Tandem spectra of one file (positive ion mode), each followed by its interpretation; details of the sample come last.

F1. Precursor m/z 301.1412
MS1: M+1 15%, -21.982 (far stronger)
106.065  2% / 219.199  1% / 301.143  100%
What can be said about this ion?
The ion is C16H22NaO4+. Another ion of the same compound would help confirm this. Retention time: 6.7 min. Collision energy 30.

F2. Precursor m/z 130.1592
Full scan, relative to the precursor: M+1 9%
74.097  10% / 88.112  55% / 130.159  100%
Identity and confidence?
The ion is C8H20N+. Likely class: Organonitrogen compounds. Retention time: 6.8 min. Collision energy 30.
Annotated peaks: 130.159 precursor | 88.112 C5H14N+ loss of C3H6 | 74.097 C4H12N+ loss of C4H8

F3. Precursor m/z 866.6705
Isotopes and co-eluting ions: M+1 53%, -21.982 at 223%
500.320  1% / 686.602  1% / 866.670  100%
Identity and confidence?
Ion C48H93NNaO10+, likely [M+Na]+ of C48H93NO10; structure open. Likely class: Sphingolipids. Retention time: 6.8 min. Collision energy 30.
Annotated peaks: 866.670 precursor | 500.320 C24H47NNaO8+

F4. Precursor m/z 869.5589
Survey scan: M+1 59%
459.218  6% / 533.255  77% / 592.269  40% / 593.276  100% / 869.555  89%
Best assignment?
Best ion formula, uncertain: C55H73N4O5+. Retention time: 6.8 min. Collision energy 30.
Candidates for C55H72N4O5 [M+H]+, with the chance of each: C=Cc1c(C)c2cc3nc(c4c5[nH]c(cc6nc(cc1[nH]2)C(C)=C6CC)c(C)c5C(=O)C4C(=O)OC)C(CCC(=O)OCC=C(C)CCC=C(C)CCCC(C)CCCC(C)C)C3C (in silico) (0.13) | not listed (0.87)
Annotated peaks: 869.555 precursor | 593.276 C35H37N4O5+ | 592.269 C35H36N4O5+• | 533.255 C33H33N4O3+

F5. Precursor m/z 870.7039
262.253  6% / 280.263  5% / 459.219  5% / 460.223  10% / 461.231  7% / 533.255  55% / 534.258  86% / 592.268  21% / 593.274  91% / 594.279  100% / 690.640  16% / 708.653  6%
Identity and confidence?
Best ion formula, uncertain: C50H96NO10+. Much of the strong signal is not assigned to this ion. The spectrum may be mixed. Retention time: 6.8 min. Collision energy 30.

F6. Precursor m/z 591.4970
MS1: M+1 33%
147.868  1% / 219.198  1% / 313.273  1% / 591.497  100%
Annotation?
The ion is C35H68NaO5+. A better scan would help confirm this. Retention time: 6.8 min. Collision energy 30.

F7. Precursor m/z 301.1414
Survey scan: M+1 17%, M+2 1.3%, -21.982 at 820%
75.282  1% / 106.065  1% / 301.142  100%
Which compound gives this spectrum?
Best ion formula, uncertain: C16H22NaO4+. A better scan would help confirm this. Retention time: 6.8 min. Collision energy 30.

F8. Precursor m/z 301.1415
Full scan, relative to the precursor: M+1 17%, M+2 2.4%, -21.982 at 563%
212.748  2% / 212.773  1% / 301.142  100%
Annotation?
The ion is C16H22NaO4+. Another ion of the same compound would help confirm this. Retention time: 6.8 min. Collision energy 30.

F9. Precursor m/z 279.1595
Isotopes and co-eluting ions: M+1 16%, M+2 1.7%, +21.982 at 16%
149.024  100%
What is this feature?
Tentatively Dibutyl phthalate, CCCCOC(=O)c1ccccc1C(=O)OCCCC or a related isomer (C16H22O4, [M+H]+). Likely class: Benzene and substituted derivatives. Retention time: 6.8 min. Collision energy 30.
Candidates for C16H22O4 [M+H]+, with the chance of each: Dibutyl phthalate, CCCCOC(=O)c1ccccc1C(=O)OCCCC (0.48) | Diisobutyl phthalate, CC(C)COC(=O)c1ccccc1C(=O)OCC(C)C (0.07) | Octyl hydrogen phthalate, CCCCCCCCOC(=O)c1ccccc1C(=O)O (0.05) | MEHP, CCCCC(CC)COC(=O)c1ccccc1C(=O)O (0.04) | not listed (0.36)
Annotated peaks: 149.024 C8H5O3+

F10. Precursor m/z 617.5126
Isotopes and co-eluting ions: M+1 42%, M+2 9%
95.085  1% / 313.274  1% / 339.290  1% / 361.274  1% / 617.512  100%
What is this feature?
Ion C37H70NaO5+, likely [M+Na]+ of C37H70O5; structure open. Likely class: Glycerolipids. Retention time: 6.9 min. Collision energy 30.
Annotated peaks: 617.512 precursor | 339.290 C21H39O3+ | 313.274 C19H37O3+ | 95.085 C7H11+

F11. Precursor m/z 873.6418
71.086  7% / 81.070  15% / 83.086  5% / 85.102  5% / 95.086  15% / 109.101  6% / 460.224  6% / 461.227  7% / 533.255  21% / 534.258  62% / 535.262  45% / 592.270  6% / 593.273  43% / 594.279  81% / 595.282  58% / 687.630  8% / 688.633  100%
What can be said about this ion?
Best ion formula, uncertain: C48H91NO10P+. What was isolated is the M+1 isotope of that ion. The spectrum may be mixed. Retention time: 6.9 min. Collision energy 30.

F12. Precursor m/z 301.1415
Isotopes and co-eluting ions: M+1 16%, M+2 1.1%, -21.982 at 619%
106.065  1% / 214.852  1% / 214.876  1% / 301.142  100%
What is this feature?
Best ion formula, uncertain: C16H22NaO4+. A better scan would help confirm this. Retention time: 6.9 min. Collision energy 30.

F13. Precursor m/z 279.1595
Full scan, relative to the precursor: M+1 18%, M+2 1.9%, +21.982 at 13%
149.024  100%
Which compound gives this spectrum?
Tentatively Dibutyl phthalate, CCCCOC(=O)c1ccccc1C(=O)OCCCC or a related isomer (C16H22O4, [M+H]+). Likely class: Benzene and substituted derivatives. Retention time: 6.9 min. Collision energy 30.
Candidates for C16H22O4 [M+H]+, with the chance of each: Dibutyl phthalate, CCCCOC(=O)c1ccccc1C(=O)OCCCC (0.48) | Diisobutyl phthalate, CC(C)COC(=O)c1ccccc1C(=O)OCC(C)C (0.08) | Octyl hydrogen phthalate, CCCCCCCCOC(=O)c1ccccc1C(=O)O (0.06) | MEHP, CCCCC(CC)COC(=O)c1ccccc1C(=O)O (0.04) | not listed (0.34)
Annotated peaks: 149.024 C8H5O3+

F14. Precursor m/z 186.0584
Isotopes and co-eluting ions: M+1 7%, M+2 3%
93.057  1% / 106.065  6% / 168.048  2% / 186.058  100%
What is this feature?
Best ion formula, uncertain: C8H12NO2S+. The call may need more than this one scan. Retention time: 6.9 min. Collision energy 30.
Annotated peaks: 186.058 precursor | 168.048 C8H10NOS+ loss of H2O | 106.065 C7H8N+ loss of CH4O2S | 93.057 C6H7N+•

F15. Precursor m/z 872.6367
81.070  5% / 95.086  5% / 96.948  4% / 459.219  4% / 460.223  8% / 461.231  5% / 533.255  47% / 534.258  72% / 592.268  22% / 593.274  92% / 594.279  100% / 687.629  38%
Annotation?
Best ion formula, uncertain: C48H91NO10P+. The spectrum may be mixed. Retention time: 6.9 min. Collision energy 30.

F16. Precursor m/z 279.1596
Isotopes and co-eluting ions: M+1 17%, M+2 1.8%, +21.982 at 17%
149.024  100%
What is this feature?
Tentatively Dibutyl phthalate, CCCCOC(=O)c1ccccc1C(=O)OCCCC or a related isomer (C16H22O4, [M+H]+). Likely class: Benzene and substituted derivatives. Retention time: 6.9 min. Collision energy 30.
Candidates for C16H22O4 [M+H]+, with the chance of each: Dibutyl phthalate, CCCCOC(=O)c1ccccc1C(=O)OCCCC (0.47) | Diisobutyl phthalate, CC(C)COC(=O)c1ccccc1C(=O)OCC(C)C (0.07) | Octyl hydrogen phthalate, CCCCCCCCOC(=O)c1ccccc1C(=O)O (0.05) | not listed (0.41)
Annotated peaks: 149.024 C8H5O3+

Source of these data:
Species: Arabidopsis thaliana
Acquired on: Thermo Q Exactive HF hybrid Orbitrap
Run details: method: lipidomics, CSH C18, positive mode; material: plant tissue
Study: Arabidopsis Nit1 knockout metabolomics
